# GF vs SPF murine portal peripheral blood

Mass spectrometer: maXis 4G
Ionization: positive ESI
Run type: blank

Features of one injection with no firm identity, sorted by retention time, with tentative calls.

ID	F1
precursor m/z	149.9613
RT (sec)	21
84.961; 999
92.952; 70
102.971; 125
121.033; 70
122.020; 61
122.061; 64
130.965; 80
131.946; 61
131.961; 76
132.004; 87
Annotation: Likely inorganic or metal-containing ion. Confidence 0.65.

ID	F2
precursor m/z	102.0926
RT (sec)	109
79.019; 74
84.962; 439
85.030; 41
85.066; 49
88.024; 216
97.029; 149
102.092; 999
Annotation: Neutral losses: NH3 to 85.066. No formula scored well. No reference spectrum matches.

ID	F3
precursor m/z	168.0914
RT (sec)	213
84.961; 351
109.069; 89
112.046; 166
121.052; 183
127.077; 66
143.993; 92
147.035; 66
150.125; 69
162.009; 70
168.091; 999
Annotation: No formula scored well. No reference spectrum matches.

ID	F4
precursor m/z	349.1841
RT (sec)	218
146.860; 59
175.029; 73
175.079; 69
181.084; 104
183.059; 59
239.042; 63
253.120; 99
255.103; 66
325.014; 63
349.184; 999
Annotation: Best ion formula, uncertain: C14H30NaO8+. This ion alone may not settle the call.

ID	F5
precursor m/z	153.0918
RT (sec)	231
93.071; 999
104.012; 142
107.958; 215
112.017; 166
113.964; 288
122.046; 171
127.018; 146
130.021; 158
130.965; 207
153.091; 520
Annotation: Best ion formula, uncertain: C9H13O2+. This ion alone may not settle the call.

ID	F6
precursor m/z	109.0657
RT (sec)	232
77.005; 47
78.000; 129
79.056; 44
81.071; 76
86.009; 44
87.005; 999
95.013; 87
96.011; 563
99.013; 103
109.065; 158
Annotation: No formula scored well. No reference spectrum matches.

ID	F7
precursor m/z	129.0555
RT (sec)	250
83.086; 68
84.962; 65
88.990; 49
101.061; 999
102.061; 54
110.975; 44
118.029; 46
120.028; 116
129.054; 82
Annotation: Best ion formula, uncertain: C6H9O3+. A better scan would help confirm this. Confidence 0.78.
Fragment ions: 101.061: C5H9O2+ (CO lost)
Possible structures (probability): adipic acid, O=C(O)CCCCC(=O)O as [M+H-H2O]+ 0.26 | 4-methoxy-2-methyl-2H-furan-5-one, COC1=CC(C)OC1=O as [M+H]+ 0.06 | Monomethyl glutaric acid, COC(=O)CCCC(=O)O as [M+H-H2O]+ 0.05 | 2-Methylglutaric acid, CC(CCC(=O)O)C(=O)O as [M+H-H2O]+ 0.03 | other 0.60

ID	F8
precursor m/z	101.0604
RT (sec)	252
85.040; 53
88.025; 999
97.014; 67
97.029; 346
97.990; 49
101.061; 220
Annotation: No formula scored well. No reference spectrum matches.

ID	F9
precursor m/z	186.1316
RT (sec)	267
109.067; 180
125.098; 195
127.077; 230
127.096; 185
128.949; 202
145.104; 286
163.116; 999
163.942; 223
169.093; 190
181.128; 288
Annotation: No formula scored well. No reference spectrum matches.

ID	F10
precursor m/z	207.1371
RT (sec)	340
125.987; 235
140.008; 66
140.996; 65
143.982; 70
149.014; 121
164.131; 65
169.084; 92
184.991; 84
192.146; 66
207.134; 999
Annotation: Neutral losses: HNCO to 164.131. No formula scored well. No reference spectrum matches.

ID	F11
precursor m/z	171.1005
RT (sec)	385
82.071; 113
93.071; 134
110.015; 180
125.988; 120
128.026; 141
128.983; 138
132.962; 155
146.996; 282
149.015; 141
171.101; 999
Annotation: No formula scored well. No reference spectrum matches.

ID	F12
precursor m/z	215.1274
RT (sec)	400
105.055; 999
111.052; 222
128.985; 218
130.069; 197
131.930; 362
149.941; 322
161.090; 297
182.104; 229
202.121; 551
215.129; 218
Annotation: No formula scored well. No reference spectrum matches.

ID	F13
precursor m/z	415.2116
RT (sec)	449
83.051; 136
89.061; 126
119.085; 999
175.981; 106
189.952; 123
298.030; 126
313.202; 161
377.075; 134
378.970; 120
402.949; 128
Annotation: Best ion formula, uncertain: C24H31O6+.

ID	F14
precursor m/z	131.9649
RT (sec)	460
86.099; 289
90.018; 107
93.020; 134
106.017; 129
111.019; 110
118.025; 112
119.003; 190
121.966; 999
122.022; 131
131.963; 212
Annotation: Likely inorganic or metal-containing ion. A better scan would help confirm this. Confidence 0.75.

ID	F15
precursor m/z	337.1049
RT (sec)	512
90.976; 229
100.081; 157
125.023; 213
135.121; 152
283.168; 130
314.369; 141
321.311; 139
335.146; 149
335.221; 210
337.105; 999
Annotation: Best ion formula, uncertain: C18H18NaO5+. This spectrum alone may not be enough to confirm it. Much of the strong signal is not assigned to this ion.
